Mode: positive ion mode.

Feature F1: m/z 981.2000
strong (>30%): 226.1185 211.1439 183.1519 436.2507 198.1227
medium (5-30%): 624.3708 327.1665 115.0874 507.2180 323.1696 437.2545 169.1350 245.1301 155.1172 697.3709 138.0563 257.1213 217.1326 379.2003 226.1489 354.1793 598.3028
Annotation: Small ions: 115.0874 C5H11N2O+. Formula: undetermined. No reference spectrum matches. It comes off at 4.9 min.

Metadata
Organism: Homo sapiens
Acquired on: maXis
This injection: material: breast milk; method: positive ESI, C18 RP-UPLC, maXis Impact, 10 uL injection; extract: methanol-water (4:1); clinical group: healthy
Accession: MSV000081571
